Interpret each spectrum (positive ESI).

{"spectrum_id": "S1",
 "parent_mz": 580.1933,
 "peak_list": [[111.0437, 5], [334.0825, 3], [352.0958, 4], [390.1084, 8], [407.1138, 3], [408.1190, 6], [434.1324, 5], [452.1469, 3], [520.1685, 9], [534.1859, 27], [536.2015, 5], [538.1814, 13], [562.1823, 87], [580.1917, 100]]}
Losses from the precursor: H2O to 562.1823, C2H2O to 538.1814, CH2O2 to 534.1859. Tentative formulas, best first: C29H30N3O10+, score 0.62. Top candidate: [M+H]+ of C29H29N3O10. If C29H30N3O10+: main product ions: 562.1823 C29H28N3O9+, 538.1814 C27H28N3O9+, 536.2015 C28H30N3O8+, 534.1859 C28H28N3O8+, 408.1190 C21H18N3O6+, 390.1084 C21H16N3O5+, 352.0958 C23H14NO3+, 111.0437 C6H7O2+. RT 427 s.

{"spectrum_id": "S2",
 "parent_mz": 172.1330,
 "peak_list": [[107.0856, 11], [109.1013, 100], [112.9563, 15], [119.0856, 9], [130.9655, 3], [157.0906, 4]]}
Likely formula C9H14O2 ([M+NH4]+, ion C9H18NO2+). (p = 0.78). RT 626 s.
Peaks: 119.0856 C9H11+ loss of 2 H2O + NH3 | 109.1013 C8H13+ loss of CH5NO2 | 107.0856 C8H11+ loss of CH7NO2

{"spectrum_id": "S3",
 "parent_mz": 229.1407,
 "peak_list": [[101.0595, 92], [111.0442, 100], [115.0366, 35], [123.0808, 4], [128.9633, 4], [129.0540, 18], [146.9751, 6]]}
Tentative formulas, best first: C10H22NaO4+, score 0.10. RT 139 s.

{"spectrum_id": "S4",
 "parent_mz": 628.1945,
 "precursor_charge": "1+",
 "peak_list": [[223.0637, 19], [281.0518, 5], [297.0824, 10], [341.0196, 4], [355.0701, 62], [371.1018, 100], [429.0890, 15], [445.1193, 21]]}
Likely siloxane background ion. (p = 0.95). RT 742 s.

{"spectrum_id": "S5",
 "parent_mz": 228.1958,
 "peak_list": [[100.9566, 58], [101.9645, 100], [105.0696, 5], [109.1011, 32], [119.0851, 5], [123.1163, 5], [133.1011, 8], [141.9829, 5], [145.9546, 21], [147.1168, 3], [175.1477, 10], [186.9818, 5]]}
Ion formula probably C13H26NO2+. Much of the strong signal is not assigned to this ion. RT 711 s.

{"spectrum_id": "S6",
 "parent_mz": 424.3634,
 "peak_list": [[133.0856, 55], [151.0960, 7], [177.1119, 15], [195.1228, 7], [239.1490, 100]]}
[M+NH4]+ of C22H46O6; probably Laureth-5, CCCCCCCCCCCCOCCOCCOCCOCCOCCO or a near isomer. Likely class: Organooxygen compounds. (p = 0.79). RT 630 s.
Peaks: 239.1490 C10H23O6+ | 195.1228 C8H19O5+ | 151.0960 C6H15O4+
Structure candidates for C22H46O6 [M+NH4]+, most likely first: Laureth-5, CCCCCCCCCCCCOCCOCCOCCOCCOCCO (44%) | CCCCCCCCCCC(C)OCCOCCOCCOCCOCCO (17%) | CCCCCCCCCC(CC)OCCOCCOCCOCCOCCO (4%) | CCCCCCCC(CCCC)OCCOCCOCCOCCOCCO (3%) | other (32%)

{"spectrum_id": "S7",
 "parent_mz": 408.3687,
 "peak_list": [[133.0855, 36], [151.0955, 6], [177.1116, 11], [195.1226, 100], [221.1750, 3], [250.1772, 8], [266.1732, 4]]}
Likely formula C22H46O5 ([M+NH4]+, ion C22H50NO5+). Likely class: Organooxygen compounds. (p = 0.90). RT 704 s.
Peaks: 195.1226 C8H19O5+ | 151.0955 C6H15O4+
Structure candidates for C22H46O5 [M+NH4]+, most likely first: 2-[2-[2-(2-tetradecoxyethoxy)ethoxy]ethoxy]ethanol, CCCCCCCCCCCCCCOCCOCCOCCOCCO (47%) | CCCCCCCCCCC(C)CCOCCOCCOCCOCCO (in silico) (3%) | other (50%)

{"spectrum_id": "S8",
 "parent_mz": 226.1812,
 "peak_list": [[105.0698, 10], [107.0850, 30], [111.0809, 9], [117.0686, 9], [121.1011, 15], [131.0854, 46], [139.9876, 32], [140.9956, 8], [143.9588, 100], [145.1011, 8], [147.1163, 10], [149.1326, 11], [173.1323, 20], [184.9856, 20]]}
Ion formula probably C13H24NO2+. The call may need more than this one scan. Much of the strong signal is not assigned to this ion. RT 704 s.

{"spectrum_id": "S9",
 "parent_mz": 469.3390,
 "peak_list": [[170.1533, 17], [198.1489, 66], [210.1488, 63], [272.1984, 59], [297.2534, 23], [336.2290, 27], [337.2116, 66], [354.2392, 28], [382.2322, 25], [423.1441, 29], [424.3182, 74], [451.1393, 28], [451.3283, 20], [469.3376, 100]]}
Likely formula C24H44N4O5 ([M+H]+, ion C24H45N4O5+). Likely class: Carboxylic acids and derivatives. (p = 0.87). RT 314 s.
Peaks: 469.3376 C24H45N4O5+ precursor | 451.3283 C24H43N4O4+ loss of H2O | 424.3182 C23H42N3O4+ loss of CH3NO | 382.2322 C19H32N3O5+ loss of C5H13N | 354.2392 C18H32N3O4+ | 337.2116 C18H29N2O4+ | 297.2534 C17H33N2O2+ | 210.1488 C12H20NO2+ | 198.1489 C11H20NO2+ | 170.1533 C10H20NO+

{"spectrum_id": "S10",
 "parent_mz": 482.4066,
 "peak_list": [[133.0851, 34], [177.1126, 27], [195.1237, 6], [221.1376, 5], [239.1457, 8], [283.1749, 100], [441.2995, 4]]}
Likely formula C25H52O7 ([M+NH4]+, ion C25H56NO7+). Likely class: Organooxygen compounds. (p = 0.89). RT 719 s.
Peaks: 283.1749 C12H27O7+
Structure candidates for C25H52O7 [M+NH4]+, most likely first: CCCCCCCCCCCCCOCCOCCOCCOCCOCCOCCO (24%) | CCCCCCCCCCCC(C)OCCOCCOCCOCCOCCOCCO (in silico) (8%) | other (68%)

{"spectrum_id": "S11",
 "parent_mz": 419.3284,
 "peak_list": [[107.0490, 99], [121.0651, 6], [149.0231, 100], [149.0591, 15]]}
Tentative formulas, best first: C23H48O4P+, score 0.86. Top candidate: [M+H]+ of C23H47O4P. If C23H48O4P+: peaks explained: 121.0651 C8H9O+, 107.0490 C7H7O+. RT 811 s.

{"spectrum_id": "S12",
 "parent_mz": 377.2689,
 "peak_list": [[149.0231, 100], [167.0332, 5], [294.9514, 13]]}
Likely formula C23H36O4 ([M+H]+, ion C23H37O4+). Likely class: Benzene and substituted derivatives. (p = 0.78). RT 838 s.
Peaks: 167.0332 C8H7O4+ | 149.0231 C8H5O3+
Structure candidates for C23H36O4 [M+H]+, most likely first: 2-O-decyl 1-O-pentyl benzene-1,2-dicarboxylate, CCCCCCCCCCOC(=O)c1ccccc1C(=O)OCCCCC (15%) | 2-(13-methyltetradecan-6-yloxycarbonyl)benzoic acid, CCCCCC(CCCCCCC(C)C)OC(=O)c1ccccc1C(=O)O (8%) | 2-(13-methyltetradecan-5-yloxycarbonyl)benzoic acid, CCCCC(CCCCCCCC(C)C)OC(=O)c1ccccc1C(=O)O (8%) | 2-(2-methyltetradecan-5-yloxycarbonyl)benzoic acid, CCCCCCCCCC(CCC(C)C)OC(=O)c1ccccc1C(=O)O (7%) | 2-(2-methyltetradecan-4-yloxycarbonyl)benzoic acid, CCCCCCCCCCC(CC(C)C)OC(=O)c1ccccc1C(=O)O (7%) | other (55%)

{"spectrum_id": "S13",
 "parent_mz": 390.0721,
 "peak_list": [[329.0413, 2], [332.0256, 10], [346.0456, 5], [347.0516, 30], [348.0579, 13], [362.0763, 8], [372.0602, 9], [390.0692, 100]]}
Losses from the precursor: H2O to 372.0602, CO to 362.0763. RT 295 s.

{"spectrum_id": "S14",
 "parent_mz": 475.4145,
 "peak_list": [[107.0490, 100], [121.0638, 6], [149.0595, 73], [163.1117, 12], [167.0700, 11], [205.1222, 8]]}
[M+H]+ of C31H54O3; probably octadecyl 3-(3-tert-butyl-4-hydroxyphenyl)propanoate, CCCCCCCCCCCCCCCCCCOC(=O)CCc1ccc(O)c(C(C)(C)C)c1 or a near isomer. Likely class: Fatty Acyls. (p = 0.71). RT 808 s.
Peaks: 205.1222 C13H17O2+ | 167.0700 C9H11O3+ | 163.1117 C11H15O+ | 149.0595 C9H9O2+ | 121.0638 C8H9O+ | 107.0490 C7H7O+
Structure candidates for C31H54O3 [M+H]+, most likely first: octadecyl 3-(3-tert-butyl-4-hydroxyphenyl)propanoate, CCCCCCCCCCCCCCCCCCOC(=O)CCc1ccc(O)c(C(C)(C)C)c1 (71%) | tetradecyl 3-(3,5-ditert-butyl-4-hydroxyphenyl)propanoate, CCCCCCCCCCCCCCOC(=O)CCc1cc(C(C)(C)C)c(O)c(C(C)(C)C)c1 (4%) | other (25%)

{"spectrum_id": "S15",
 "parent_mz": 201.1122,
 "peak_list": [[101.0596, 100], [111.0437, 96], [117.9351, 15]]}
The ion is C10H17O4+. (p = 0.99). RT 192 s.
Peaks: 111.0437 C6H7O2+ loss of C4H10O2 | 101.0596 C5H9O2+

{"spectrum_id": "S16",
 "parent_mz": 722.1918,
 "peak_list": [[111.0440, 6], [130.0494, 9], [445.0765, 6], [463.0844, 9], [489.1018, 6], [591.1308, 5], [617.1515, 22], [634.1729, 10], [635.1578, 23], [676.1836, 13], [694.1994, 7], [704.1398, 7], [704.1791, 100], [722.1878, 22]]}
Losses from the precursor: H2O to 704.1791, CH2O2 to 676.1836. Fragments with one fitting formula: 130.0494 C5H8NO3+, 111.0440 C6H7O2+. Tentative formulas, best first: C45H28N3O7+, score 0.09; C24H40N3O20S+, score 0.08. RT 381 s.

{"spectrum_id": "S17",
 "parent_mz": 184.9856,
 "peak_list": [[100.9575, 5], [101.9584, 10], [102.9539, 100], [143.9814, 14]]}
Likely inorganic or metal-containing ion. (p = 0.65). RT 704 s.

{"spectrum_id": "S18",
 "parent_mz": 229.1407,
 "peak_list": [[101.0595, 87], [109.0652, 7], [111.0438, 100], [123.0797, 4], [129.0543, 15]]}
No confident match or formula. RT 216 s.

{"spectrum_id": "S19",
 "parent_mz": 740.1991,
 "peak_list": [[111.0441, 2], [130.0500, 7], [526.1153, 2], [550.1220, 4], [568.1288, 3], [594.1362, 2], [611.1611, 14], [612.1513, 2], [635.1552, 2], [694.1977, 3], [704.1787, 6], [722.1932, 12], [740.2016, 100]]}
Losses from the precursor: 2 H2O to 704.1787. Fragments with one fitting formula: 130.0500 C5H8NO3+, 111.0441 C6H7O2+. RT 410 s.

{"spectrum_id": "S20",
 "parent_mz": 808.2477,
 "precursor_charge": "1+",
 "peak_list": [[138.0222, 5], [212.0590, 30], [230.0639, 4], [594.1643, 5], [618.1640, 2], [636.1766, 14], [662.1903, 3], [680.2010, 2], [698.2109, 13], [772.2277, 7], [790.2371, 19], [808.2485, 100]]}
Losses from the precursor: H2O to 790.2371, 2 H2O to 772.2277, C6H10O4 to 662.1903. RT 402 s.

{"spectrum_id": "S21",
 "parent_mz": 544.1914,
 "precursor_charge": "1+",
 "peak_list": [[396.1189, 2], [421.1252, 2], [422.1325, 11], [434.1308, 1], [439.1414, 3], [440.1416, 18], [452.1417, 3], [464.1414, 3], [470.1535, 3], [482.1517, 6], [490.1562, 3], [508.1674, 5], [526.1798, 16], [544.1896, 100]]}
Ion formula probably C28H31O11+. The selected precursor is its M+1 isotope peak. RT 255 s.

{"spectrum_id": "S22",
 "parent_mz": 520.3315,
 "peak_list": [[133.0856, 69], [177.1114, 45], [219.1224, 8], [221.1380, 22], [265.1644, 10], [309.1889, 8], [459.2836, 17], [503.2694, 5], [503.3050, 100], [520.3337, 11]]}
[M+NH4]+ of C22H46O12, probably undecaethylene glycol, OCCOCCOCCOCCOCCOCCOCCOCCOCCOCCOCCO. Likely class: Organooxygen compounds. (p = 0.82). RT 229 s.
Peaks: 520.3337 C22H50NO12+ precursor | 503.3050 C22H47O12+ loss of NH3 | 265.1644 C12H25O6+ (*CCOCCOCCOCCOCCOCCO) | 221.1380 C10H21O5+ (*CCOCCOCCOCCOCCO) | 219.1224 C10H19O5+ | 177.1114 C8H17O4+ (*CCOCCOCCOCCO) | 133.0856 C6H13O3+ (*CCOCCOCCO)
Structure candidates for C22H46O12 [M+NH4]+, most likely first: undecaethylene glycol, OCCOCCOCCOCCOCCOCCOCCOCCOCCOCCOCCO (82%) | other (18%)

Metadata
Organism: Streptomyces sp. MBT84
Mass spectrometer: Shimadzu 9030 QTOF mass spectrometer
Study design: Streptomyces sp. MBT84 was grown on minimal medium agar with or without catechol to test whether catechol elicits expression of biosynthetic gene clusters. Extracts were profiled by LC-MS/MS and molecular networking, alongside medium blanks.
Medium: minimal medium agar with 1% glycerol, 0.5% mannitol, 25 mM TES
Time: 5 days
Treatment: control (no catechol)
Material: agar culture extract
Dataset: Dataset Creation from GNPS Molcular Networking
